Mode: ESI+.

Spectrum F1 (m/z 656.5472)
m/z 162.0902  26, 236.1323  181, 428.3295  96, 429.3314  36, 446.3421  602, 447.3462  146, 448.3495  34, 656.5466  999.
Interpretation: Ion formula C38H74NO7+; adduct and structure open. Retention 6.5 min.

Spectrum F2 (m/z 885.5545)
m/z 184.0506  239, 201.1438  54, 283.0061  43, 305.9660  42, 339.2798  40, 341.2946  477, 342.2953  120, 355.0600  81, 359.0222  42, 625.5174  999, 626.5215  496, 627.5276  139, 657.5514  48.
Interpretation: C47H82O13P+; most likely C47H81O13P as [M+H]+. No structure assigned. Confidence 0.76. Retention 8.2 min.

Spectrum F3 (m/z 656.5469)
m/z 236.1333  134, 428.3334  91 C24H46NO5+, 429.3295  22, 446.3437  450 C24H48NO6+, 447.3498  77, 530.4479  21, 653.1305  20, 656.5491  999 C38H74NO7+ (precursor).
Interpretation: C38H74NO7+; most likely C38H73NO7 as [M+H]+. No structure assigned. Likely class: Glycerolipids. Confidence 0.89. Retention 7.6 min.

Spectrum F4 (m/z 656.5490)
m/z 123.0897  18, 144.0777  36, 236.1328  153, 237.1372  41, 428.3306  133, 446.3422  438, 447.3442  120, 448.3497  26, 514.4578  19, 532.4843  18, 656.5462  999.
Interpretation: Ion formula C38H74NO7+; adduct and structure open. Retention 7.6 min.

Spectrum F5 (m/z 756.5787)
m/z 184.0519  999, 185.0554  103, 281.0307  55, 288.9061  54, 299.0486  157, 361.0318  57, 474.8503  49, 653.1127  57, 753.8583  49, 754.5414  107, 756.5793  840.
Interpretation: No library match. Formula candidates: C39H83NO10P+, score 0.13. Retention 5.2 min.

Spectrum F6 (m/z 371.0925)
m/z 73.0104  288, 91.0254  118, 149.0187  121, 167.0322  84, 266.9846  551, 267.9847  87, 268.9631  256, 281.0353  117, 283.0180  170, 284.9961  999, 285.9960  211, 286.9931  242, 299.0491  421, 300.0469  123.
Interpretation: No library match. Formula candidates: C15H19N2O7S+, score 0.10. Retention 7.2 min.

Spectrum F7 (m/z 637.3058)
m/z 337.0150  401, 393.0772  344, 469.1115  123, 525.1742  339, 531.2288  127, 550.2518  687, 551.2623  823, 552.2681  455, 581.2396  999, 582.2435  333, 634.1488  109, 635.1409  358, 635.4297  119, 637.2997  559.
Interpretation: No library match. Formula candidates: C37H41N4O6+, score 0.10. Precursor loses C4H8 to 581.2396. Retention 7.0 min.

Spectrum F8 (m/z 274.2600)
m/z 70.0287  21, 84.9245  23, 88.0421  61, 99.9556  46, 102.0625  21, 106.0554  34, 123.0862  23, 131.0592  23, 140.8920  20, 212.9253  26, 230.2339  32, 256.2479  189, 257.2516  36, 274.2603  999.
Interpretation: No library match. No formula scored well. Precursor loses H2O to 256.2479. Fragments with one fitting formula: 70.0287 C3H4NO+. Retention 3.6 min.

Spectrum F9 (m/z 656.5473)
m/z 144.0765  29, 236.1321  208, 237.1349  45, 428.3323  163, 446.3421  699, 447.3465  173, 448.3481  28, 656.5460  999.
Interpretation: Ion formula C38H74NO7+; adduct and structure open. Retention 6.9 min.

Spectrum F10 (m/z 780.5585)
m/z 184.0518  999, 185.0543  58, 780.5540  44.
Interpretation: C44H79NO8P+; most likely C44H78NO8P as [M+H]+. No structure assigned. Likely class: Glycerophospholipids. Confidence 0.72. Retention 5.9 min.

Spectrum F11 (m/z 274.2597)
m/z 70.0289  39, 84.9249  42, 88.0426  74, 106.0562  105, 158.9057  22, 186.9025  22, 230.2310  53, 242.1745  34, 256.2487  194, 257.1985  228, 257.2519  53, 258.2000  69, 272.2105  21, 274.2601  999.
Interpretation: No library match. No formula scored well. Precursor loses H2O to 256.2487. Fragments with one fitting formula: 70.0289 C3H4NO+. Retention 3.6 min.

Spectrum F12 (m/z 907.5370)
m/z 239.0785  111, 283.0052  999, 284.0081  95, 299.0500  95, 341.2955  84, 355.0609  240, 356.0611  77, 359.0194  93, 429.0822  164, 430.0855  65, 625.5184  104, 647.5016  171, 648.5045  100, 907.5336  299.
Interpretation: Probably PI 38:5, C47H81O13P, as [M+Na]+. Another ion of the same compound would help confirm this. Confidence 0.72. Retention 8.2 min.

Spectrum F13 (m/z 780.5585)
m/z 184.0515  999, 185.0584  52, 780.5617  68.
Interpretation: C44H79NO8P+; most likely C44H78NO8P as [M+H]+. No structure assigned. Likely class: Glycerophospholipids. Confidence 0.72. Retention 5.9 min.

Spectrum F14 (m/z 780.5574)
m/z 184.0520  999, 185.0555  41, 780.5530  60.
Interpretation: A weak lead: PC 36:5, C44H78NO8P, [M+H]+. This scan alone may not settle the call. Confidence 0.67. Retention 5.9 min.

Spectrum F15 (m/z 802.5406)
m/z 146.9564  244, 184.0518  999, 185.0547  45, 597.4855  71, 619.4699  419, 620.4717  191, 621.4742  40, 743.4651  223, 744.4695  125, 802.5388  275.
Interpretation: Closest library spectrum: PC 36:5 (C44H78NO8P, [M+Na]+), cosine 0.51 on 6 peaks; too weak to name it. No formula scored well. Precursor loses C3H9N to 743.4651. Retention 6.5 min.

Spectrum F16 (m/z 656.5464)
m/z 144.0749  51, 236.1323  170, 428.3335  218 C24H46NO5+, 429.3307  81, 446.3433  530 C24H48NO6+, 447.3434  120, 472.9639  31, 530.4770  29 C31H64NO5+, 654.5069  47, 656.5464  999 C38H74NO7+ (precursor).
Interpretation: C38H74NO7+; most likely C38H73NO7 as [M+H]+. No structure assigned. Likely class: Glycerolipids. Confidence 0.90. Retention 6.1 min.

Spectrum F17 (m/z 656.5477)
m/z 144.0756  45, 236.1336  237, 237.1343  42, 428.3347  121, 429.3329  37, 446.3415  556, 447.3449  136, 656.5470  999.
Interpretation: Ion formula C38H74NO7+; adduct and structure open. Retention 6.4 min.

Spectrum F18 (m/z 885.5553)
m/z 184.0520  243, 267.1982  42 C16H27O3+, 305.9684  66, 341.2951  492, 342.3008  152, 355.0589  55, 359.0194  54, 429.0825  46, 625.5197  999, 626.5239  519, 627.5258  85, 657.5506  43.
Interpretation: C47H82O13P+; most likely C47H81O13P as [M+H]+. No structure assigned. Confidence 0.77. Retention 8.2 min.

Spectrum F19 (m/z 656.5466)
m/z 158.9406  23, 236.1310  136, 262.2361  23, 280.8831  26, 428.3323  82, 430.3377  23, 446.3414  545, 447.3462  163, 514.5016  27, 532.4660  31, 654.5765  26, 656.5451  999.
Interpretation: Ion formula C38H74NO7+; adduct and structure open. Retention 7.6 min.

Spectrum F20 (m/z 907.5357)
m/z 225.0256  79 C6H9O9+, 239.0787  174 C10H17NaO3P+, 283.0052  999, 284.0094  66, 299.0492  130, 355.0599  219, 356.0608  69, 359.0196  134, 429.0821  206, 431.0827  64, 625.5196  106, 647.5008  176, 648.5035  65, 907.5349  235 C47H81NaO13P+ (precursor).
Interpretation: Probably PI 38:5, C47H81O13P, as [M+Na]+. Another ion of the same compound would help confirm this. Confidence 0.72. Retention 8.1 min.

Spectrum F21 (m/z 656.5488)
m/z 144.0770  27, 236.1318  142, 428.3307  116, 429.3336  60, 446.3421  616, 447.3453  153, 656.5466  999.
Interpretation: Ion formula C38H74NO7+; adduct and structure open. Some main peaks are unassigned, so the spectrum may be mixed. Retention 6.6 min.

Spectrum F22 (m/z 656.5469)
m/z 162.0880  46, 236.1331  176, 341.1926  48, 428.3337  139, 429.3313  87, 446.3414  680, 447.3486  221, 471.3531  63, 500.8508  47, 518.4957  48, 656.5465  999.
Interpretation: Ion formula C38H74NO7+; adduct and structure open. Retention 5.8 min.

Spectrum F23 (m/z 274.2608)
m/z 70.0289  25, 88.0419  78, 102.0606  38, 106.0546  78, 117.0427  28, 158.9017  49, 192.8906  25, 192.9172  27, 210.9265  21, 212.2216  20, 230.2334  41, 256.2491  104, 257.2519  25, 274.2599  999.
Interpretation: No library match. No formula scored well. Precursor loses H2O to 256.2491. Fragments with one fitting formula: 70.0289 C3H4NO+. Retention 3.7 min.

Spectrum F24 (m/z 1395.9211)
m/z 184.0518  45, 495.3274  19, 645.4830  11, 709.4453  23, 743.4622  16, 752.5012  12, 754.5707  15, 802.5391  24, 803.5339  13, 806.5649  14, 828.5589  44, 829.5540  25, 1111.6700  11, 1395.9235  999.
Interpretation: Ion formula C74H132NaO22+; adduct and structure open. Another ion of the same compound would help confirm this. Retention 7.1 min.

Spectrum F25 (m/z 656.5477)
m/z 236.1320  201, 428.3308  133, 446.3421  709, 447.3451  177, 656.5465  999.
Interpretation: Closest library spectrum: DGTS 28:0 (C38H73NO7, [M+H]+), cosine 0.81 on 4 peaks; too weak to name it. No formula scored well. Retention 6.5 min.

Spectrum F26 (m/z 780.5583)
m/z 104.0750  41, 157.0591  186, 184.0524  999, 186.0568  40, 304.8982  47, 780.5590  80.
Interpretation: A weak lead: PC 36:5, C44H79NO8P, [M]+. Confidence 0.55. Retention 4.9 min.

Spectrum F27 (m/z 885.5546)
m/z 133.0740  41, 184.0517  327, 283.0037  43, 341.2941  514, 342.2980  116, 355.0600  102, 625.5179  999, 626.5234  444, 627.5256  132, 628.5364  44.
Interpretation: C47H82O13P+; most likely C47H81O13P as [M+H]+. No structure assigned. Confidence 0.76. Retention 8.2 min.

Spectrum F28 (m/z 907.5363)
m/z 239.0790  137 C10H17NaO3P+, 283.0056  999, 284.0074  86, 299.0504  94, 341.2974  60, 355.0597  261, 357.0604  61, 359.0202  103, 429.0823  185, 430.0819  90, 625.5203  112, 647.4999  157, 648.5043  77, 907.5331  343 C47H81NaO13P+ (precursor).
Interpretation: Probably PI 38:5, C47H81O13P, as [M+Na]+. Another ion of the same compound would help confirm this. Confidence 0.72. Retention 8.2 min.

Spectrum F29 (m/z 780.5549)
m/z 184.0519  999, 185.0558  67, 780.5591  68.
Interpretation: A weak lead: PC 36:5, C44H78NO8P, [M+H]+. This scan alone may not settle the call. Confidence 0.67. Retention 5.8 min.

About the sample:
Organism or sample type: Cyanobacteria
Acquired on: maXis
Sample: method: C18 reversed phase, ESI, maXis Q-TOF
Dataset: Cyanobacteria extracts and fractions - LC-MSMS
Tags: Cyanobacteria
Repository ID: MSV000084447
